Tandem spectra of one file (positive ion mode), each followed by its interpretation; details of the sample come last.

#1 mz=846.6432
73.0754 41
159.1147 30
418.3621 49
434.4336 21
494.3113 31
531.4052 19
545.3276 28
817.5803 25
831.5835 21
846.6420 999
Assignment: Small ions: 73.0754 C3H9N2+. No formula scored well. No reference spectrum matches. Observed at 13.1 min.

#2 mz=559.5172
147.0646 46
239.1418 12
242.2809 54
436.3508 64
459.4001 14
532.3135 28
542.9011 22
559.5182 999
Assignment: Composition C34H68N2NaO2+; not identified further. Another ion of the same compound would help confirm this. Observed at 13.1 min.

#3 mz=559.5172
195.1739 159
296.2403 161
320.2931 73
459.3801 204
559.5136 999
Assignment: Composition C34H68N2NaO2+; not identified further. Another ion of the same compound would help confirm this. Observed at 13.1 min.

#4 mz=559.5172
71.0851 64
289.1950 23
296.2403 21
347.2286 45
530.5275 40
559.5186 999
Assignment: Composition C34H68N2NaO2+; not identified further. Another ion of the same compound would help confirm this. Observed at 13.1 min.

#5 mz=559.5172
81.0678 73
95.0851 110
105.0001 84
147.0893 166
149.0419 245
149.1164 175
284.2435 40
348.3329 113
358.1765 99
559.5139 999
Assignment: Ion formula probably C34H68N2NaO2+. Another ion of the same compound would help confirm this. Observed at 13.1 min.

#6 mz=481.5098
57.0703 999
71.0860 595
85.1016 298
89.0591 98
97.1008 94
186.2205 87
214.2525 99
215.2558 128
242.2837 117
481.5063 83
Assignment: C31H65N2O+; most likely C31H64N2O as [M+H]+. No structure assigned. Observed at 13.1 min.
Candidates for C31H64N2O [M+H]+, with the chance of each: 1-dodecyl-3-octadecylurea, CCCCCCCCCCCCCCCCCCNC(=O)NCCCCCCCCCCCC (16%); CCCCCCCCCCCCCCCCNC(=O)NCCCCCCCCCCCCCC (in silico) (8%); something else (76%)

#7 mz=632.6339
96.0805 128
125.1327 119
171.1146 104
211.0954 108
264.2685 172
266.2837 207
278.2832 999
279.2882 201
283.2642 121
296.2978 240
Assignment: Ion formula probably C42H82NO2+. Class: Sphingolipids. Observed at 13.1 min.

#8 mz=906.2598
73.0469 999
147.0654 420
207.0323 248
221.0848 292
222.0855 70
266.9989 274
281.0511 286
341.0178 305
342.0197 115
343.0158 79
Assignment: Likely siloxane background ion. Observed at 13.2 min.

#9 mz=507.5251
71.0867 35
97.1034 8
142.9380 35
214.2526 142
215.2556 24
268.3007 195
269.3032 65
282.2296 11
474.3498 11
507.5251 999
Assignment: C33H67N2O+; most likely C33H66N2O as [M+H]+. No structure assigned. This scan alone may not settle the call. Observed at 13.3 min.
Candidates for C33H66N2O [M+H]+, with the chance of each: CCCCCCCCC=CCCCCCCCCNC(=O)NCCCCCCCCCCCCCC (in silico) (19%); something else (81%)

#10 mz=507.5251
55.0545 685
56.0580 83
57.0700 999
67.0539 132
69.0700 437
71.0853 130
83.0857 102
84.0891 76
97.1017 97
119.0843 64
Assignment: Composition C33H67N2O+; not identified further. This scan alone may not settle the call. Observed at 13.3 min.

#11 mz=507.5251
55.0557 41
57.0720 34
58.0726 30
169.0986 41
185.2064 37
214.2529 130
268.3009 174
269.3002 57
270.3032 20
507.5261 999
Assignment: Composition C33H67N2O+; not identified further. This scan alone may not settle the call. Observed at 13.3 min.

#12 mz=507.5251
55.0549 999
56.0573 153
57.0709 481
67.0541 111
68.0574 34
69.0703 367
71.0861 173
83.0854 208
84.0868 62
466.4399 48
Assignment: C33H67N2O+; most likely C33H66N2O as [M+H]+. No structure assigned. This scan alone may not settle the call. Observed at 13.3 min.
Candidates for C33H66N2O [M+H]+, with the chance of each: CCCCCCCCC=CCCCCCCCCNC(=O)NCCCCCCCCCCCCCC (in silico) (18%); something else (82%)

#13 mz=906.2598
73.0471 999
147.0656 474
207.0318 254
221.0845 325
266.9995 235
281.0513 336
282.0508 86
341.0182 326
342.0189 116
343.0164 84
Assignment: Likely siloxane background ion. Observed at 13.4 min.

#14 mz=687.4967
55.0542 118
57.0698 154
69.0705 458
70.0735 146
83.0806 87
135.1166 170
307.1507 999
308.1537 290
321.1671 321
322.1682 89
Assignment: Small ions: 135.1166 C10H15+, 69.0705 C5H9+, 57.0698 C4H9+, 55.0542 C4H7+. No formula scored well. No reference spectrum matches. Observed at 13.4 min.

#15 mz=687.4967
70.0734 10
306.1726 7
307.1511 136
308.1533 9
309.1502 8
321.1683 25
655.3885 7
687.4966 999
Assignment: Tentative formulas, best first: C37H71N2O7S+ (81% of fragment height). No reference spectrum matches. Observed at 13.4 min.

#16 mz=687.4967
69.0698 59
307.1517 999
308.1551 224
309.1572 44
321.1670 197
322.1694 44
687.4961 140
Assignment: Small ions: 69.0698 C5H9+. Tentative formulas, best first: C37H71N2O7S+ (100% of fragment height). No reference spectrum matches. Observed at 13.4 min.

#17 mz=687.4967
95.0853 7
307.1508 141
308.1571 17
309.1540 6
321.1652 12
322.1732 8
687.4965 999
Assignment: Small ions: 95.0853 C7H11+. Tentative formulas, best first: C37H71N2O7S+ (100% of fragment height). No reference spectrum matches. Observed at 13.5 min.

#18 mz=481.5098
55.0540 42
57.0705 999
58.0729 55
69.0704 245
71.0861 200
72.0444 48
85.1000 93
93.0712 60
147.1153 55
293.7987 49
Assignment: Assigned ions: 69.0704 C5H9+, 57.0705 C4H9+. C31H65N2O+; most likely C31H64N2O as [M+H]+. No structure assigned. Observed at 13.5 min.
Candidates for C31H64N2O [M+H]+, with the chance of each: 1-dodecyl-3-octadecylurea, CCCCCCCCCCCCCCCCCCNC(=O)NCCCCCCCCCCCC (16%); CCCCCCCCCCCCCCCCNC(=O)NCCCCCCCCCCCCCC (in silico) (8%); something else (76%)

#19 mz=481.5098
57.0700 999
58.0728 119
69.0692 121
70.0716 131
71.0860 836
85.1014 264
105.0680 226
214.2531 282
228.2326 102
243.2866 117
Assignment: C31H65N2O+; most likely C31H64N2O as [M+H]+. No structure assigned. Observed at 13.5 min.
Candidates for C31H64N2O [M+H]+, with the chance of each: 1-dodecyl-3-octadecylurea, CCCCCCCCCCCCCCCCCCNC(=O)NCCCCCCCCCCCC (16%); CCCCCCCCCCCCCCCCNC(=O)NCCCCCCCCCCCCCC (in silico) (8%); something else (76%)

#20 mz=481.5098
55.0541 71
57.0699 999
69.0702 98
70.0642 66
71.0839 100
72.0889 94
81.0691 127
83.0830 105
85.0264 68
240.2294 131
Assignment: Ion formula probably C31H65N2O+. This scan alone may not settle the call. Observed at 13.5 min.

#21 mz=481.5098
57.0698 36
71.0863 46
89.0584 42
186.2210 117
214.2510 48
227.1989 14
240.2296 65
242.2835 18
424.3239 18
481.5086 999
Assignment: Ion formula probably C31H65N2O+. This scan alone may not settle the call. Observed at 13.5 min.

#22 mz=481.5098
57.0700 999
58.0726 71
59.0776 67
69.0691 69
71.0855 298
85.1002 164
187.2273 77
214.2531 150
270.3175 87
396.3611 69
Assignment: Ion formula probably C31H65N2O+. This scan alone may not settle the call. Observed at 13.6 min.

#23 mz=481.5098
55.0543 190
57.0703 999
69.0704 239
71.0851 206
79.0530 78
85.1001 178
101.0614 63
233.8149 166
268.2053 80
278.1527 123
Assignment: C31H65N2O+; most likely C31H64N2O as [M+H]+. No structure assigned. This scan alone may not settle the call. Observed at 13.6 min.
Candidates for C31H64N2O [M+H]+, with the chance of each: 1-dodecyl-3-octadecylurea, CCCCCCCCCCCCCCCCCCNC(=O)NCCCCCCCCCCCC (14%); CCCCCCCCCCCCCCCCNC(=O)NCCCCCCCCCCCCCC (in silico) (7%); something else (79%)

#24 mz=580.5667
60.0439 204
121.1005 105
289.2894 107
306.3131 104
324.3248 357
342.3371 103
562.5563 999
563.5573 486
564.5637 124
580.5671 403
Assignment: Losses from the precursor: H2O to 562.5563. A weak lead: Cer 37:1;O2, C37H73NO3, [M+H]+. Observed at 13.6 min.

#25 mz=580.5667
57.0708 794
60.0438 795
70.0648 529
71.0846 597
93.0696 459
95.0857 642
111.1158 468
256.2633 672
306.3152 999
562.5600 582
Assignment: C37H74NO3+; most likely C37H73NO3 as [M+H]+. No structure assigned. Observed at 13.6 min.

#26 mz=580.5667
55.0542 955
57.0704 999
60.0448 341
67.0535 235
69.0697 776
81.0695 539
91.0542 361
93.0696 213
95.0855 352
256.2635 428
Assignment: A weak lead: Cer 37:1;O2, C37H73NO3, [M+H]+. Observed at 13.6 min.

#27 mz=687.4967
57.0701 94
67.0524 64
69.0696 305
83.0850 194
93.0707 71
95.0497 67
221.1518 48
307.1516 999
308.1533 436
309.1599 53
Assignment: Small ions: 95.0497 C6H7O+, 83.0850 C6H11+, 69.0696 C5H9+, 57.0701 C4H9+. No formula scored well. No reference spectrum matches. Observed at 13.6 min.

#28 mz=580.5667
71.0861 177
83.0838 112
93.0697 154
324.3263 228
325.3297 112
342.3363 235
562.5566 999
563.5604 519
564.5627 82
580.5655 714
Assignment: Losses from the precursor: H2O to 562.5566. C37H74NO3+; most likely C37H73NO3 as [M+H]+. No structure assigned. Class: Sphingolipids. Observed at 13.6 min.

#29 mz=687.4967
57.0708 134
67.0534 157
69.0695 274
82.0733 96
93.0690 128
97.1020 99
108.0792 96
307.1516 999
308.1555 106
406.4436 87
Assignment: Small ions: 93.0690 C7H9+, 69.0695 C5H9+, 67.0534 C5H7+. Tentative formulas, best first: C37H71N2O7S+ (61% of fragment height). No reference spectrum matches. Observed at 13.6 min.

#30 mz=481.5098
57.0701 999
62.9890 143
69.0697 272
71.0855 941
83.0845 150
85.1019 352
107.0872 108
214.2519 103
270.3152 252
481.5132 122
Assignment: C31H65N2O+; most likely C31H64N2O as [M+H]+. No structure assigned. Observed at 13.6 min.
Candidates for C31H64N2O [M+H]+, with the chance of each: 1-dodecyl-3-octadecylurea, CCCCCCCCCCCCCCCCCCNC(=O)NCCCCCCCCCCCC (16%); CCCCCCCCCCCCCCCCNC(=O)NCCCCCCCCCCCCCC (in silico) (8%); something else (76%)

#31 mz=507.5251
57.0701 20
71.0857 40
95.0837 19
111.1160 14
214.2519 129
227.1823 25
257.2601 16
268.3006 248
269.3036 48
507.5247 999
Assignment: C33H67N2O+; most likely C33H66N2O as [M+H]+. No structure assigned. This scan alone may not settle the call. Observed at 13.6 min.
Candidates for C33H66N2O [M+H]+, with the chance of each: CCCCCCCCC=CCCCCCCCCNC(=O)NCCCCCCCCCCCCCC (in silico) (19%); something else (81%)

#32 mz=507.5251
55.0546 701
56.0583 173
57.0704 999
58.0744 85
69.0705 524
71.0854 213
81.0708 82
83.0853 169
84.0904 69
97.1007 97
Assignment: C33H67N2O+; most likely C33H66N2O as [M+H]+. No structure assigned. This scan alone may not settle the call. Observed at 13.6 min.
Candidates for C33H66N2O [M+H]+, with the chance of each: CCCCCCCCC=CCCCCCCCCNC(=O)NCCCCCCCCCCCCCC (in silico) (18%); something else (82%)

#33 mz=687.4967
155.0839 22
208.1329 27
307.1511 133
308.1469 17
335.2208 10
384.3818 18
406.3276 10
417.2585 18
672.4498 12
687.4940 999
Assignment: Tentative formulas, best first: C37H71N2O7S+ (67% of fragment height). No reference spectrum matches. Observed at 13.6 min.

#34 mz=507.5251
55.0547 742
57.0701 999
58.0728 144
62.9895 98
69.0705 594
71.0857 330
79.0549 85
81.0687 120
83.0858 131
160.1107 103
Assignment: Composition C33H67N2O+; not identified further. This scan alone may not settle the call. Observed at 13.7 min.

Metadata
Sample origin: Tunicata
Mass spectrometer: 6545 Q-TOF LC/MS
Preparation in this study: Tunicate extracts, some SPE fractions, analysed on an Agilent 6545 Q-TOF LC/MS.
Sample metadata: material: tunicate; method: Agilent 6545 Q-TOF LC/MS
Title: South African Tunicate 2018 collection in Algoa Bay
